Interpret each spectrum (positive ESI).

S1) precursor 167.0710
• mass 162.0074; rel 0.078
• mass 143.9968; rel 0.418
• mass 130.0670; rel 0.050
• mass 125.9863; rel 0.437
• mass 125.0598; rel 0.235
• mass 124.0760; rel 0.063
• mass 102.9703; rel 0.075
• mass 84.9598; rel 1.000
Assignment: Probably not a sample metabolite as such: calcium adduct ion, CaC3H15N2O3+. Confidence 0.67. Elutes at 426 s.

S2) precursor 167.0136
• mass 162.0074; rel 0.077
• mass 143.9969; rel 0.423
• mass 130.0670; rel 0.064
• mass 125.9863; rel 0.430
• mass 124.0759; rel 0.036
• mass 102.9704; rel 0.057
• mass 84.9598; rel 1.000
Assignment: Likely inorganic or metal-containing ion. Confidence 0.80. Elutes at 436 s.

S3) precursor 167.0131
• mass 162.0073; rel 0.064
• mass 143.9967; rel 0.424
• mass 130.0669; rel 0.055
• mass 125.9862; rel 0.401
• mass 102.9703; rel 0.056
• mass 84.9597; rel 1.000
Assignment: Likely inorganic or metal-containing ion. Confidence 0.80. Elutes at 298 s.

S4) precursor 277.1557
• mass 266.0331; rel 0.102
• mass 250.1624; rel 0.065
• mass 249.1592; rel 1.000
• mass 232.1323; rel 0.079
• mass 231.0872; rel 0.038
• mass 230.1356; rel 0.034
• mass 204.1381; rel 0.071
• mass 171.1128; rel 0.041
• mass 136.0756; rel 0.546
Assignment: Ion formula probably C15H21N2O3+. A better scan would help confirm this. Elutes at 377 s.

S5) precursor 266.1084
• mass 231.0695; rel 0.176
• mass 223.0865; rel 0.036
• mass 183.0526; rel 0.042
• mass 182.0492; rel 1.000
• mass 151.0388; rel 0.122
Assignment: No formula scored well. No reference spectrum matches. Elutes at 416 s.

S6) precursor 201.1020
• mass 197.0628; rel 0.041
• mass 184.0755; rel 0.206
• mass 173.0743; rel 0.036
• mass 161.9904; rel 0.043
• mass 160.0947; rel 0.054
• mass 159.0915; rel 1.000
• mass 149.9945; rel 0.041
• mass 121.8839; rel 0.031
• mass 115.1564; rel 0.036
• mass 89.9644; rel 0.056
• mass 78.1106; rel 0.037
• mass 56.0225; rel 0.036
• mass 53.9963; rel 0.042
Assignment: Neutral losses: NH3 to 184.0755, C2H2O to 159.0915. Low-mass fragments fit 159.0915 C10H11N2+. Possible markers: 159.0915 (tryptophan immonium). No formula scored well. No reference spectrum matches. Elutes at 434 s.

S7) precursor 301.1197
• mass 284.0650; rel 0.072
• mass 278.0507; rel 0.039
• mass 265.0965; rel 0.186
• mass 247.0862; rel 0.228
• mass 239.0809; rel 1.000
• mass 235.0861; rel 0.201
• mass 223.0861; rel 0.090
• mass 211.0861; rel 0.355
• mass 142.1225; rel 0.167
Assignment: Ion formula C16H17N2O4+; adduct and structure open. Elutes at 375 s.

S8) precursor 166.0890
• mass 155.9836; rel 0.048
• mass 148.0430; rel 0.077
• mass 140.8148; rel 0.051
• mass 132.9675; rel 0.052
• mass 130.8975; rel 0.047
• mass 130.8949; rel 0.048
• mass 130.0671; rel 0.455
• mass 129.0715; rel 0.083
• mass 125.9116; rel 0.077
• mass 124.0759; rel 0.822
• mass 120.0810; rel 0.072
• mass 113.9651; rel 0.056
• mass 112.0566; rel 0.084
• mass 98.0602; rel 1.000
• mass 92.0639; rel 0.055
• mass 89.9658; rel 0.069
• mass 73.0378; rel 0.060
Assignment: Neutral losses: 2 H2O to 130.0671. No formula scored well. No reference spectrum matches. Elutes at 477 s.

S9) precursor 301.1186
• mass 284.0661; rel 0.088
• mass 265.0968; rel 0.180; id C16H13N2O2+ (loss of 2 H2O)
• mass 258.9020; rel 0.032
• mass 247.0866; rel 0.179; id C16H11N2O+ (loss of 3 H2O)
• mass 240.0847; rel 0.060
• mass 239.0814; rel 1.000; id C14H11N2O2+ (loss of C2H6O2)
• mass 235.0865; rel 0.191; id C15H11N2O+ (loss of CH6O3)
• mass 225.1598; rel 0.157
• mass 223.0866; rel 0.080; id C14H11N2O+ (loss of C2H6O3)
• mass 213.0660; rel 0.040; id C12H9N2O2+ (loss of C4H8O2)
• mass 211.0865; rel 0.375; id C13H11N2O+ (loss of C3H6O3)
• mass 197.1650; rel 0.208
• mass 185.0723; rel 0.036
• mass 169.1693; rel 0.038
• mass 156.1381; rel 0.045
• mass 89.9697; rel 0.037
Assignment: [M+H]+ of C16H16N2O4; best candidate, uncertain: 3,4,5-trihydroxy-1-(9H-pyrido[3,4-b]indol-1-yl)pentan-1-one, O=C(CC(O)C(O)CO)c1nccc2c1[nH]c1ccccc12. Class: Harmala alkaloids. Confidence 0.52. Elutes at 336 s.
Structure candidates for C16H16N2O4 [M+H]+, most likely first: 3,4,5-trihydroxy-1-(9H-pyrido[3,4-b]indol-1-yl)pentan-1-one, O=C(CC(O)C(O)CO)c1nccc2c1[nH]c1ccccc12: 0.52; 3,4,5-trihydroxy-2-(9H-pyrido[3,4-b]indol-1-yl)pentanal, O=CC(c1nccc2c1[nH]c1ccccc12)C(O)C(O)CO: 0.08; not listed: 0.40

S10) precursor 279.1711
• mass 257.3197; rel 0.052
• mass 257.2850; rel 0.040
• mass 257.2706; rel 0.063
• mass 250.1619; rel 0.091
• mass 233.1641; rel 0.179
• mass 233.0853; rel 0.141
• mass 218.1185; rel 0.049; id C13H16NO2+ (loss of C2H7NO)
• mass 217.1255; rel 0.043
• mass 207.7997; rel 0.052
• mass 191.1999; rel 0.050
• mass 176.8162; rel 0.040
• mass 166.0860; rel 0.758; id C9H12NO2+ (loss of C6H11NO)
• mass 165.9844; rel 0.041
• mass 154.1037; rel 0.041
• mass 152.1070; rel 0.080; id C9H14NO+ (loss of C6H9NO2)
• mass 149.0232; rel 1.000; id C8H5O3+ (loss of C7H18N2)
• mass 137.0785; rel 0.040
• mass 134.8222; rel 0.046
• mass 127.8477; rel 0.042
• mass 122.0724; rel 0.047
• mass 120.0808; rel 0.189; id C8H10N+ (loss of C7H13NO3)
• mass 92.8892; rel 0.041
• mass 89.9656; rel 0.053
• mass 86.0964; rel 0.249; id C5H12N+ (loss of C10H11NO3)
• mass 79.8900; rel 0.042
Assignment: Likely formula C15H22N2O3 ([M+H]+, ion C15H23N2O3+). Confidence 0.82. Elutes at 379 s.

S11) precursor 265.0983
• mass 265.0970; rel 0.275; id C16H13N2O2+ precursor
• mass 257.2665; rel 0.031
• mass 257.1616; rel 0.032
• mass 249.9794; rel 0.033
• mass 242.8092; rel 0.032
• mass 235.0862; rel 0.167; id C15H11N2O+ (loss of CH2O)
• mass 223.0864; rel 0.086; id C14H11N2O+ (loss of C2H2O)
• mass 219.0917; rel 0.187; id C15H11N2+ (loss of CH2O2)
• mass 207.0923; rel 0.322; id C14H11N2+ (loss of C2H2O2)
• mass 207.0852; rel 0.080
• mass 206.0838; rel 1.000; id C14H10N2+•
• mass 204.8868; rel 0.031
• mass 200.0764; rel 0.034
• mass 151.0388; rel 0.048
• mass 130.1380; rel 0.033
Assignment: [M+H]+ of C16H12N2O2; best candidate, uncertain: Perlolyrine, OCc1ccc(-c2nccc3c2[nH]c2ccccc23)o1. Confidence 0.66. Elutes at 505 s.
Structure candidates for C16H12N2O2 [M+H]+, most likely first: Perlolyrine, OCc1ccc(-c2nccc3c2[nH]c2ccccc23)o1: 0.66; [2-(9H-pyrido[3,4-b]indol-1-yl)furan-3-yl]methanol, OCc1ccoc1-c1nccc2c1[nH]c1ccccc12: 0.05; OCc1ccc(-c2nccc3[nH]c4ccccc4c23)o1: 0.04; not listed: 0.25

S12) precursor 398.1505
• mass 267.1104; rel 0.106
• mass 266.1064; rel 1.000; id C10H20NO5S+ (loss of C6H4N4)
• mass 248.0962; rel 0.047
• mass 182.0493; rel 0.127
Assignment: Likely 2-Methylthioribosyl-trans-zeatin, CSc1nc(NCC=C(C)CO)c2ncn(C3OC(CO)C(O)C3O)c2n1 (C16H23N5O5S, [M+H]+). Confidence 0.70. Elutes at 517 s.
Structure candidates for C16H23N5O5S [M+H]+, most likely first: 2-Methylthioribosyl-trans-zeatin, CSc1nc(NCC=C(C)CO)c2ncn(C3OC(CO)C(O)C3O)c2n1: 0.70; not listed: 0.30

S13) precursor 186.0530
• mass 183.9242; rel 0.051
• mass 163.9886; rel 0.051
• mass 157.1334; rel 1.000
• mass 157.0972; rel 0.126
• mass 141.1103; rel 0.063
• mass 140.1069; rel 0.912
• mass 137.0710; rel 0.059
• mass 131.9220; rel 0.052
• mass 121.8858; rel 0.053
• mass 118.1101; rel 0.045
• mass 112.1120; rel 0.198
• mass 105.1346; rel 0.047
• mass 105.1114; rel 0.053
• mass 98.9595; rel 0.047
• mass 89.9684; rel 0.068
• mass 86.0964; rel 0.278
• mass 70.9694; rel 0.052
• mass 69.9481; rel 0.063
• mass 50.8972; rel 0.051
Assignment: Ion formula probably C9H9NNaO2+. This ion alone may not settle the call. Much of the strong signal is not assigned to this ion. Elutes at 347 s.

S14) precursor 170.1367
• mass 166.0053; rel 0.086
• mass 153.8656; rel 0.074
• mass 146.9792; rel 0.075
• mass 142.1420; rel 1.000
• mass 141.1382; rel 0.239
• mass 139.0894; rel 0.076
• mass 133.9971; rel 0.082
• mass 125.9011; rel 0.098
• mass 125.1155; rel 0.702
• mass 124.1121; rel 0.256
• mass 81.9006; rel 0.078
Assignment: Neutral losses: CO to 142.1420, CH3NO to 125.1155. No formula scored well. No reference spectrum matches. Elutes at 276 s.

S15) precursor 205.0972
• mass 196.0492; rel 0.158
• mass 178.0858; rel 0.038
• mass 178.0386; rel 0.321
• mass 177.1021; rel 1.000; id C10H13N2O+ (loss of CO)
• mass 160.0757; rel 0.084; id C10H10NO+ (loss of CH3NO)
• mass 160.0287; rel 0.041
• mass 150.0913; rel 0.106; id C9H12NO+ (loss of C2HNO)
• mass 149.0229; rel 0.061
• mass 132.0810; rel 0.105; id C9H10N+ (loss of C2H3NO2)
• mass 131.0494; rel 0.037
• mass 128.0424; rel 0.041
• mass 127.0390; rel 0.043
• mass 120.0808; rel 0.611; id C8H10N+ (loss of C3H3NO2)
Assignment: Likely formula C11H12N2O2 ([M+H]+, ion C11H13N2O2+). Confidence 0.82. Elutes at 271 s.
Structure candidates for C11H12N2O2 [M+H]+, most likely first: O=C1CNC(=O)C(Cc2ccccc2)N1: 0.08; N-(2-oxo-4-phenylpyrrolidin-3-yl)formamide, O=CNC1C(=O)NCC1c1ccccc1: 0.03; not listed: 0.89

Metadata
Organism or sample type: Pseudonocardia
Preparation in this study: Bacterial isolates cultured, extracted, and analysed by LC-MS on a Thermo Exactive mass spectrometer with Dionex UltiMate 3000 U-HPLC.
Run details: strain: KRD164
Title: Awakening ancient polar Actinobacteria: diversity, evolution and specialized metabolite potential
Repository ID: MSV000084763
